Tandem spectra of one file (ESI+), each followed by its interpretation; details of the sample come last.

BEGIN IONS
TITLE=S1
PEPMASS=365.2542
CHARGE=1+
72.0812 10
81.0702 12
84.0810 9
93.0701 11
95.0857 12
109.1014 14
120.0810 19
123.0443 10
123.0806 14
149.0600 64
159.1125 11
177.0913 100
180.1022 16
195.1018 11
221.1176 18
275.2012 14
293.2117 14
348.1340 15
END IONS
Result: Fragments with one fitting formula: 123.0806 C8H11O+, 123.0443 C7H7O2+, 120.0810 C8H10N+, 109.1014 C8H13+, 95.0857 C7H11+, 93.0701 C7H9+, 84.0810 C5H10N+, 81.0702 C6H9+, 72.0812 C4H10N+. Formula candidates: C18H37O7+ (68% of fragment height). Retention time: 2.7 min.

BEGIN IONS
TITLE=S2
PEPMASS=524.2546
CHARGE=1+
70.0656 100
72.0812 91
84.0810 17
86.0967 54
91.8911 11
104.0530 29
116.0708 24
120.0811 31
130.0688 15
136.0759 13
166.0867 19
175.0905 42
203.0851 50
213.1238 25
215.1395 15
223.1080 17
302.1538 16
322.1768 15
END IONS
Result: Fragments with one fitting formula: 166.0867 C9H12NO2+, 136.0759 C8H10NO+, 120.0811 C8H10N+, 116.0708 C5H10NO2+, 86.0967 C5H12N+, 84.0810 C5H10N+, 72.0812 C4H10N+, 70.0656 C4H8N+. Retention time: 2.7 min.

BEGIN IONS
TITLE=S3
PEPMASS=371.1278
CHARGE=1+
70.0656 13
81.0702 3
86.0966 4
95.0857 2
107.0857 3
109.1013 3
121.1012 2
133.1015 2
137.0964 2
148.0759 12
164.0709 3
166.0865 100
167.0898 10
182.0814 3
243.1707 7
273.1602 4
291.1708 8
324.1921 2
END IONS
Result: Formula candidates: C16H23N2O6S+ (91% of fragment height). If right, neutral C16H22N2O6S, [M+H]+. Under C16H23N2O6S+: main product ions: 291.1708 C16H23N2O3+, 273.1602 C16H21N2O2+, 166.0865 C9H12NO2+, 148.0759 C9H10NO+, 70.0656 C4H8N+. Retention time: 2.7 min.

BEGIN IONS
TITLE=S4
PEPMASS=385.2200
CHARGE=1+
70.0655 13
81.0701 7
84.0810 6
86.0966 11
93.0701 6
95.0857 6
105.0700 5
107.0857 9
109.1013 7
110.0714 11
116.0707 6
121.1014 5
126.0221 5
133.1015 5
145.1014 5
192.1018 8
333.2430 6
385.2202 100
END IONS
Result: Fragments with one fitting formula: 145.1014 C11H13+, 133.1015 C10H13+, 116.0707 C5H10NO2+, 110.0714 C5H8N3+, 109.1013 C8H13+, 107.0857 C8H11+, 105.0700 C8H9+, 95.0857 C7H11+, 93.0701 C7H9+, 86.0966 C5H12N+, 84.0810 C5H10N+, 81.0701 C6H9+, 70.0655 C4H8N+. Formula candidates: C16H29N6O5+ (83% of fragment height). Retention time: 2.7 min.

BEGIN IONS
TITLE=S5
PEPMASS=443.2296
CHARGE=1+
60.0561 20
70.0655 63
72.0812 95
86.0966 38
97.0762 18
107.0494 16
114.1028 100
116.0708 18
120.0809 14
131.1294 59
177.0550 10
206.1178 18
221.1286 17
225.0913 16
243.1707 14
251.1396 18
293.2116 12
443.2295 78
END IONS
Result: C23H31N4O5+; most likely C23H30N4O5 as [M+H]+. No structure assigned. This scan alone may not settle the call. Retention time: 2.8 min.
Fragment ions: 443.2295 C23H31N4O5+ precursor | 251.1396 C13H19N2O3+ loss of C10H12N2O2 | 243.1707 C12H23N2O3+ | 225.0913 C15H13O2+ | 221.1286 C12H17N2O2+ | 206.1178 C12H16NO2+ | 177.0550 C10H9O3+ | 131.1294 C5H15N4+ | 120.0809 C8H10N+ | 116.0708 C5H10NO2+ | 114.1028 C5H12N3+ | 107.0494 C7H7O+ | 97.0762 C5H9N2+ | 86.0966 C5H12N+ | 72.0812 C4H10N+ | 70.0655 C4H8N+

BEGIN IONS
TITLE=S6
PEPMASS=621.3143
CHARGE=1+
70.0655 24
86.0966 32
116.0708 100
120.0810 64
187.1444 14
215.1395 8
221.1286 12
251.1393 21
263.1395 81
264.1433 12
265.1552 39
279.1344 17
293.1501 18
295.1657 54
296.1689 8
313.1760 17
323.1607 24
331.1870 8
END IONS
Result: C30H45N4O10+; most likely C30H44N4O10 as [M+H]+. No structure assigned. Retention time: 2.6 min.
Fragment ions: 331.1870 C15H27N2O6+ | 323.1607 C16H23N2O5+ | 313.1760 C15H25N2O5+ | 295.1657 C15H23N2O4+ | 293.1501 C15H21N2O4+ | 279.1344 C14H19N2O4+ | 265.1552 C14H21N2O3+ | 263.1395 C14H19N2O3+ | 251.1393 C13H19N2O3+ | 221.1286 C12H17N2O2+ | 215.1395 C10H19N2O3+ | 187.1444 C9H19N2O2+ | 120.0810 C8H10N+ | 116.0708 C5H10NO2+ | 86.0966 C5H12N+ | 70.0655 C4H8N+

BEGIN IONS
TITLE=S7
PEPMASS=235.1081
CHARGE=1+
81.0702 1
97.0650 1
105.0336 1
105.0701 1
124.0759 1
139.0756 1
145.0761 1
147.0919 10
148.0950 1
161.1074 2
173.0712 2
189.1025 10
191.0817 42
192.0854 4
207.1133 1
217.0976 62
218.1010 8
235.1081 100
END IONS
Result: [M+H]+ of C12H14N2O3; best candidate, uncertain: 4-(2-hydroxyethyl)-6,7-dimethyl-1H-quinoxaline-2,3-dione, Cc1cc2[nH]c(=O)c(=O)n(CCO)c2cc1C. Retention time: 2.6 min.
Fragment ions: 235.1081 C12H15N2O3+ precursor | 217.0976 C12H13N2O2+ loss of H2O | 191.0817 C10H11N2O2+ loss of C2H4O | 189.1025 C11H13N2O+ loss of CH2O2 | 147.0919 C9H11N2+ loss of C3H4O3
Chance of each structure for C12H14N2O3 [M+H]+: 4-(2-hydroxyethyl)-6,7-dimethyl-1H-quinoxaline-2,3-dione, Cc1cc2[nH]c(=O)c(=O)n(CCO)c2cc1C (55%) | none of these (45%)

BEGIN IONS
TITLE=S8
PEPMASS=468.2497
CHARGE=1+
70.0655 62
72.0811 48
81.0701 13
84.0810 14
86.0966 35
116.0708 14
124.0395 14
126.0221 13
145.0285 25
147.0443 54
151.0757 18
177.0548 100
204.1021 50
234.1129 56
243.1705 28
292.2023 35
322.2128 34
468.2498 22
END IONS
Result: C26H34N3O5+; most likely C26H33N3O5 as [M+H]+. No structure assigned. Retention time: 2.7 min.
Fragment ions: 468.2498 C26H34N3O5+ precursor | 322.2128 C17H28N3O3+ loss of C9H6O2 | 292.2023 C16H26N3O2+ loss of C10H8O3 | 243.1705 C12H23N2O3+ | 234.1129 C13H16NO3+ | 204.1021 C12H14NO2+ | 177.0548 C10H9O3+ | 151.0757 C9H11O2+ | 147.0443 C9H7O2+ | 145.0285 C9H5O2+ | 124.0395 C6H6NO2+ | 116.0708 C5H10NO2+ | 86.0966 C5H12N+ | 84.0810 C5H10N+ | 81.0701 C6H9+ | 72.0811 C4H10N+ | 70.0655 C4H8N+
Chance of each structure for C26H33N3O5 [M+H]+: COc1cc(C=CC(=O)N(CCCCN)CCCNC(=O)C=Cc2ccc(O)cc2)ccc1O (6%) | COc1cc(C=CC(=O)NCCCN(CCCCN)C(=O)C=Cc2ccc(O)cc2)ccc1O (5%) | COc1cc(C=CC(=O)N(CCCN)CCCCNC(=O)C=Cc2ccc(O)cc2)ccc1O (4%) | COc1cc(C=CC(=O)NCCCNCCCCNC(=O)C=Cc2ccc(O)cc2)ccc1O (4%) | none of these (81%)

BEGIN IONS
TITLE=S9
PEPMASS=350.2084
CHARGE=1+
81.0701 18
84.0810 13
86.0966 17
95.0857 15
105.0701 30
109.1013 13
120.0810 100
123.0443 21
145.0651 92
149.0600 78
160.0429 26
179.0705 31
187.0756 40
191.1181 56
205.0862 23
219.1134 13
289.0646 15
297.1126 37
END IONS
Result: Tentatively Ile-Ala-Phe, CCC(C)C(N)C(=O)NC(C)C(=O)NC(Cc1ccccc1)C(=O)O or a related isomer (C18H27N3O4, [M+H]+). This scan alone may not settle the call. Retention time: 2.7 min.
Fragment ions: 219.1134 C12H15N2O2+ loss of C6H13NO2 | 205.0862 C12H13O3+ loss of C6H15N3O | 191.1181 C11H15N2O+ loss of C7H13NO3 | 187.0756 C12H11O2+ loss of C6H17N3O2 | 179.0705 C10H11O3+ loss of C8H17N3O | 149.0600 C9H9O2+ | 145.0651 C10H9O+ | 123.0443 C7H7O2+ | 120.0810 C8H10N+ | 109.1013 C8H13+ | 105.0701 C8H9+ | 95.0857 C7H11+ | 86.0966 C5H12N+ | 84.0810 C5H10N+ | 81.0701 C6H9+
Chance of each structure for C18H27N3O4 [M+H]+: Ile-Ala-Phe, CCC(C)C(N)C(=O)NC(C)C(=O)NC(Cc1ccccc1)C(=O)O (52%) | Leu-Ala-Phe, CC(C)CC(N)C(=O)NC(C)C(=O)NC(Cc1ccccc1)C(=O)O (4%) | none of these (44%)

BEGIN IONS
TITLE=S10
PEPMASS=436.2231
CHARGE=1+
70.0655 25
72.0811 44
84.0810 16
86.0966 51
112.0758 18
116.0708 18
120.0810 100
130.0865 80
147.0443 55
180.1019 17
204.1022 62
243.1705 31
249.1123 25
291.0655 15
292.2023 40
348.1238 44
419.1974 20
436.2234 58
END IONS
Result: Best ion formula, uncertain: C25H30N3O4+. This scan alone may not settle the call. Retention time: 2.7 min.
Fragment ions: 436.2234 C25H30N3O4+ precursor | 419.1974 C25H27N2O4+ loss of NH3 | 348.1238 C21H18NO4+ loss of C4H12N2 | 291.0655 C18H11O4+ loss of C7H19N3 | 249.1123 C14H17O4+ loss of C11H13N3 | 243.1705 C12H23N2O3+ loss of C13H7NO | 204.1022 C12H14NO2+ | 180.1019 C10H14NO2+ | 147.0443 C9H7O2+ | 130.0865 C6H12NO2+ | 120.0810 C8H10N+ | 116.0708 C5H10NO2+ | 112.0758 C6H10NO+ | 86.0966 C5H12N+ | 84.0810 C5H10N+ | 72.0811 C4H10N+ | 70.0655 C4H8N+

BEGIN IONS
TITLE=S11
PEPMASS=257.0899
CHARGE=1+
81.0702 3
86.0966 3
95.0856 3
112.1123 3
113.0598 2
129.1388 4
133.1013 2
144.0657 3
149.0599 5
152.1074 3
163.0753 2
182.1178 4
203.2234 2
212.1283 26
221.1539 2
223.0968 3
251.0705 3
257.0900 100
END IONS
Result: The ion is C12H14N2NaO3+. Another ion of the same compound would help confirm this. Retention time: 2.6 min.

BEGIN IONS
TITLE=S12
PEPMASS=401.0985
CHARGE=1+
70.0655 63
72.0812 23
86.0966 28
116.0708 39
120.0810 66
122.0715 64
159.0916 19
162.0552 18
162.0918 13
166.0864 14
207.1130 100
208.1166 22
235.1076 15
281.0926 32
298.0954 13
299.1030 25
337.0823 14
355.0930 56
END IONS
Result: Losses from the precursor: CH2O2 to 355.0930, CH2O2 + H2O to 337.0823. Fragments with one fitting formula: 159.0916 C10H11N2+, 122.0715 C6H8N3+, 120.0810 C8H10N+, 116.0708 C5H10NO2+, 86.0966 C5H12N+, 72.0812 C4H10N+, 70.0655 C4H8N+. Retention time: 2.8 min.

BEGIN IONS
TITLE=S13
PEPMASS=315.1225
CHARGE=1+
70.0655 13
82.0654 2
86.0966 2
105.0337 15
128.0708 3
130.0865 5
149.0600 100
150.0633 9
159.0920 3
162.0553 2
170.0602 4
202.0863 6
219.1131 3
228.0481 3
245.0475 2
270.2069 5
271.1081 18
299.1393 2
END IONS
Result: Fragments with one fitting formula: 130.0865 C6H12NO2+, 70.0655 C4H8N+. Retention time: 2.7 min.

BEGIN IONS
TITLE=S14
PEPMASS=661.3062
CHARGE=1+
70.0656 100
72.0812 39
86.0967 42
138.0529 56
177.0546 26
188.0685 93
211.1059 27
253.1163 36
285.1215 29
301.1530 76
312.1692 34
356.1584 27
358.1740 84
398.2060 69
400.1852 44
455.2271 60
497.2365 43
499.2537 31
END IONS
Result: C30H46N4NaO11+; most likely C30H46N4O11 as [M+Na]+. No structure assigned. Retention time: 2.6 min.
Fragment ions: 499.2537 C24H36N4NaO6+ loss of C6H10O5 | 400.1852 C19H27N3NaO5+ | 398.2060 C20H29N3NaO4+ | 358.1740 C17H25N3NaO4+ | 356.1584 C17H23N3NaO4+ | 312.1692 C16H23N3NaO2+ | 301.1530 C15H22N2NaO3+ | 285.1215 C14H18N2NaO3+ | 253.1163 C10H18N2NaO4+ | 211.1059 C8H16N2NaO3+ | 188.0685 C9H11NNaO2+ | 177.0546 C10H9O3+ | 138.0529 C5H9NNaO2+ | 86.0967 C5H12N+ | 72.0812 C4H10N+ | 70.0656 C4H8N+
Chance of each structure for C30H46N4O11 [M+Na]+: CC(C)CC(NC(=O)C(NCC(=O)C(O)C(O)C(O)CO)C(C)O)C(=O)NC(Cc1ccccc1)C(=O)N1CCCC1C(=O)O (in silico) (9%) | CC(C)CC(NC(=O)C1CCCN1C(=O)C(NCC(=O)C(O)C(O)C(O)CO)C(C)O)C(=O)NC(Cc1ccccc1)C(=O)O (in silico) (7%) | none of these (84%)

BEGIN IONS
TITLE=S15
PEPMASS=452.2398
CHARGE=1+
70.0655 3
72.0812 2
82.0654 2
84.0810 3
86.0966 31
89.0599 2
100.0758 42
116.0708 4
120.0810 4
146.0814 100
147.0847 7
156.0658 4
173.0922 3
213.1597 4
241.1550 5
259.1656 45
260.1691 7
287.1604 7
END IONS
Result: C22H34N3O7+; most likely C22H33N3O7 as [M+H]+. No structure assigned. Likely class: Carboxylic acids and derivatives. Retention time: 2.7 min.
Fragment ions: 287.1604 C13H23N2O5+ loss of C9H11NO2 | 259.1656 C12H23N2O4+ loss of C10H11NO3 | 241.1550 C12H21N2O3+ | 156.0658 C7H10NO3+ | 146.0814 C6H12NO3+ | 120.0810 C8H10N+ | 100.0758 C5H10NO+ | 86.0966 C5H12N+

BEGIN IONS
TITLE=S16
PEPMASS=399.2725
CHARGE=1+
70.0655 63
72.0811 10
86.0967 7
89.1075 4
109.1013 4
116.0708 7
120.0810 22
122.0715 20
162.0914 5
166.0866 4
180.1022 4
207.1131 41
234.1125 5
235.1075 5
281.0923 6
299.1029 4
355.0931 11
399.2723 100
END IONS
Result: Fragments with one fitting formula: 166.0866 C9H12NO2+, 122.0715 C6H8N3+, 120.0810 C8H10N+, 116.0708 C5H10NO2+, 109.1013 C8H13+, 89.1075 C4H13N2+, 86.0967 C5H12N+, 72.0811 C4H10N+, 70.0655 C4H8N+. Retention time: 2.8 min.

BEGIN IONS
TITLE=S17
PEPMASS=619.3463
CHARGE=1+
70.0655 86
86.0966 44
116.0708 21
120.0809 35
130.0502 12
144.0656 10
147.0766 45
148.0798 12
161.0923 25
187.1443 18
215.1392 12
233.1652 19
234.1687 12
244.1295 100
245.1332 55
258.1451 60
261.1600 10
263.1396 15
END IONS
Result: Best ion formula, uncertain: C30H47N6O8+. The call may need more than this one scan. Retention time: 2.7 min.
Fragment ions: 263.1396 C14H19N2O3+ | 261.1600 C15H21N2O2+ | 258.1451 C11H20N3O4+ | 245.1332 C19H17+ | 244.1295 C10H18N3O4+ | 233.1652 C14H21N2O+ | 215.1392 C10H19N2O3+ | 187.1443 C9H19N2O2+ | 161.0923 C6H13N2O3+ | 147.0766 C5H11N2O3+ | 144.0656 C6H10NO3+ | 130.0502 C5H8NO3+ | 120.0809 C8H10N+ | 116.0708 C5H10NO2+ | 86.0966 C5H12N+ | 70.0655 C4H8N+

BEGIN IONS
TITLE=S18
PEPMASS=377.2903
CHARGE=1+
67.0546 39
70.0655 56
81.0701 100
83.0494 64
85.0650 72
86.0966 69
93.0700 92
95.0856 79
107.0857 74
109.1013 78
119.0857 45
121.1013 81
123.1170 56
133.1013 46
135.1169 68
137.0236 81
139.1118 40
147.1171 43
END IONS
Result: Fragments with one fitting formula: 147.1171 C11H15+, 139.1118 C9H15O+, 135.1169 C10H15+, 133.1013 C10H13+, 123.1170 C9H15+, 119.0857 C9H11+, 109.1013 C8H13+, 107.0857 C8H11+, 95.0856 C7H11+, 93.0700 C7H9+, 86.0966 C5H12N+, 85.0650 C5H9O+, 83.0494 C5H7O+, 81.0701 C6H9+, 70.0655 C4H8N+, 67.0546 C5H7+. Retention time: 2.7 min.

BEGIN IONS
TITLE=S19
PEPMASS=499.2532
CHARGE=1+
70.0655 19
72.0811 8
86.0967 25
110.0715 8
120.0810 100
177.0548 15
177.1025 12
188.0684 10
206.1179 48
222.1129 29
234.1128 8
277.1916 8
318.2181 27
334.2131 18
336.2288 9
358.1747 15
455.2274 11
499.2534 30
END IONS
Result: C24H36N4NaO6+; most likely C24H36N4O6 as [M+Na]+. No structure assigned. This scan alone may not settle the call. Retention time: 2.7 min.
Fragment ions: 499.2534 C24H36N4NaO6+ precursor | 455.2274 C22H32N4NaO5+ loss of C2H4O | 358.1747 C17H25N3NaO4+ loss of C7H11NO2 | 336.2288 C18H30N3O3+ loss of C6H6NNaO3 | 334.2131 C18H28N3O3+ loss of C6H8NNaO3 | 318.2181 C18H28N3O2+ loss of C6H8NNaO4 | 277.1916 C16H25N2O2+ | 234.1128 C13H16NO3+ | 222.1129 C12H16NO3+ | 206.1179 C12H16NO2+ | 188.0684 C9H11NNaO2+ | 177.1025 C10H13N2O+ | 177.0548 C10H9O3+ | 120.0810 C8H10N+ | 110.0715 C5H8N3+ | 86.0967 C5H12N+ | 72.0811 C4H10N+ | 70.0655 C4H8N+

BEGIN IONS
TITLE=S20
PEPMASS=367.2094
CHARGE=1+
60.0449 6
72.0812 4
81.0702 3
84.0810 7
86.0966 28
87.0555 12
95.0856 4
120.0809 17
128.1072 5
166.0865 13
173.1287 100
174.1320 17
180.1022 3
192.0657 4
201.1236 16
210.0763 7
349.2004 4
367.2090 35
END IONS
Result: Formula candidates: C16H27N6O4+ (90% of fragment height). If right, neutral C16H26N6O4, [M+H]+. Under C16H27N6O4+: assigned ions: 210.0763 C10H12NO4+, 201.1236 C9H17N2O3+, 192.0657 C10H10NO3+, 173.1287 C8H17N2O2+, 166.0865 C9H12NO2+, 128.1072 C7H14NO+, 120.0809 C8H10N+, 87.0555 C3H7N2O+, 86.0966 C5H12N+, 84.0810 C5H10N+, 60.0449 C2H6NO+. Retention time: 2.7 min.

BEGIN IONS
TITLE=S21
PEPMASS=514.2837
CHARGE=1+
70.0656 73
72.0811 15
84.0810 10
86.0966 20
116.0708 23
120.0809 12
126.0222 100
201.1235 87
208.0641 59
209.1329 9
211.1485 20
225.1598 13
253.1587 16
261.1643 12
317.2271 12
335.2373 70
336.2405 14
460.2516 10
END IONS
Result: The ion is C26H44NO7S+. Likely class: Steroids and steroid derivatives. This scan alone may not settle the call. Retention time: 2.7 min.
Fragment ions: 460.2516 C26H38NO4S+ loss of 3 H2O | 335.2373 C24H31O+ loss of C2H13NO6S | 317.2271 C24H29+ loss of C2H15NO7S | 261.1643 C20H21+ | 253.1587 C18H21O+ | 211.1485 C16H19+ | 209.1329 C16H17+ | 208.0641 C7H14NO4S+ | 126.0222 C2H8NO3S+ | 120.0809 C8H10N+ | 116.0708 C5H10NO2+ | 86.0966 C5H12N+ | 84.0810 C5H10N+ | 72.0811 C4H10N+ | 70.0656 C4H8N+

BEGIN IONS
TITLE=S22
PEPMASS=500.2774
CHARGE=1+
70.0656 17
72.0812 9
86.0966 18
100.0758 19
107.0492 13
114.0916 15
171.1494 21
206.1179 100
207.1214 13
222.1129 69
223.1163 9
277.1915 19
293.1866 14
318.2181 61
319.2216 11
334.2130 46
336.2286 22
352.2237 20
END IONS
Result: C27H38N3O6+; most likely C27H37N3O6 as [M+H]+. No structure assigned. Likely class: Phenols. Retention time: 2.8 min.
Fragment ions: 352.2237 C18H30N3O4+ loss of C9H8O2 | 336.2286 C18H30N3O3+ loss of C9H8O3 | 334.2130 C18H28N3O3+ loss of C9H10O3 | 318.2181 C18H28N3O2+ loss of C9H10O4 | 293.1866 C16H25N2O3+ | 277.1915 C16H25N2O2+ | 222.1129 C12H16NO3+ | 206.1179 C12H16NO2+ | 171.1494 C9H19N2O+ | 114.0916 C6H12NO+ | 107.0492 C7H7O+ | 100.0758 C5H10NO+ | 86.0966 C5H12N+ | 72.0812 C4H10N+ | 70.0656 C4H8N+
Chance of each structure for C27H37N3O6 [M+H]+: CC(=O)NCCCCN(CCCNC(=O)CCc1ccc(O)cc1)C(=O)CCc1ccc(O)c(O)c1 (in silico) (11%) | CC(=O)NCCCCN(CCCNC(=O)CCc1ccc(O)c(O)c1)C(=O)CCc1ccc(O)cc1 (in silico) (3%) | none of these (86%)

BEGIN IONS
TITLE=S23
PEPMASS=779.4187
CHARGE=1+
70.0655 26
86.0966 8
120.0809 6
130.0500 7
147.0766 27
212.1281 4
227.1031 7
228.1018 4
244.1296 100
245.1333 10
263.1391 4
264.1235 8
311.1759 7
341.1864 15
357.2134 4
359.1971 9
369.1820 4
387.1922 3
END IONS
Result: Fragments with one fitting formula: 147.0766 C5H11N2O3+, 130.0500 C5H8NO3+, 120.0809 C8H10N+, 86.0966 C5H12N+, 70.0655 C4H8N+. Retention time: 2.7 min.

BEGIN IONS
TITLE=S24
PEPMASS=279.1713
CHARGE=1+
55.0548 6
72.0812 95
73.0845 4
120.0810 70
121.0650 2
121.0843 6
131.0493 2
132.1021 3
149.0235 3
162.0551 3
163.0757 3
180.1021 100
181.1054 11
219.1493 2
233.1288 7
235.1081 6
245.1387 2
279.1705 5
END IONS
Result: Tentatively COC(=O)C(Cc1ccccc1)NC(=O)C(N)C(C)C or a related isomer (C15H22N2O3, [M+H]+). Likely class: Carboxylic acids and derivatives. Retention time: 2.6 min.
Fragment ions: 279.1705 C15H23N2O3+ precursor | 235.1081 C12H15N2O3+ loss of C3H8 | 233.1288 C13H17N2O2+ loss of C2H6O | 180.1021 C10H14NO2+ loss of C5H9NO | 120.0810 C8H10N+ loss of C7H13NO3 | 72.0812 C4H10N+ | 55.0548 C4H7+
Chance of each structure for C15H22N2O3 [M+H]+: COC(=O)C(Cc1ccccc1)NC(=O)C(N)C(C)C (58%) | methyl 2-(2-aminopentanoylamino)-3-phenylpropanoate, CCCC(N)C(=O)NC(Cc1ccccc1)C(=O)OC (8%) | none of these (34%)

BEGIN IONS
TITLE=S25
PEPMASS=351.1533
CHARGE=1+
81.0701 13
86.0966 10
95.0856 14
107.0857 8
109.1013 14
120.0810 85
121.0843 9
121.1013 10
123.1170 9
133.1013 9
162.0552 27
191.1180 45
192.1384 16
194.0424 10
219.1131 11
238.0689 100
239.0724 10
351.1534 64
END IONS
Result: C15H24N2NaO6+; most likely C15H24N2O6 as [M+Na]+. No structure assigned. Another ion of the same compound would help confirm this. Retention time: 2.6 min.
Fragment ions: 351.1534 C15H24N2NaO6+ precursor | 238.0689 C9H13NNaO5+ loss of C6H11NO | 219.1131 C12H15N2O2+ loss of C3H9NaO4 | 194.0424 C7H9NNaO4+ loss of C8H15NO2 | 192.1384 C12H18NO+ loss of C3H6NNaO5 | 191.1180 C11H15N2O+ loss of C4H9NaO5 | 162.0552 C9H8NO2+ loss of C6H16NNaO4 | 133.1013 C10H13+ | 123.1170 C9H15+ | 120.0810 C8H10N+ | 109.1013 C8H13+ | 107.0857 C8H11+ | 95.0856 C7H11+ | 86.0966 C5H12N+ | 81.0701 C6H9+

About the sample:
Organism or sample type: Mus musculus
Instrument: Q Exactive
Preparation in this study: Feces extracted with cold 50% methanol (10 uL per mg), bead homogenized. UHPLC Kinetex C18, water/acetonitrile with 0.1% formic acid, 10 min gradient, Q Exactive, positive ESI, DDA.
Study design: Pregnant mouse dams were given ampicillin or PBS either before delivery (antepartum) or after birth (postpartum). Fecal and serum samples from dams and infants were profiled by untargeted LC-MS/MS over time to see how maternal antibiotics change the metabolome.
Material: feces
Method: C18 positive mode DDA Q Exactive
Study: Maternal Infant Mouse Antibiotics
Accession: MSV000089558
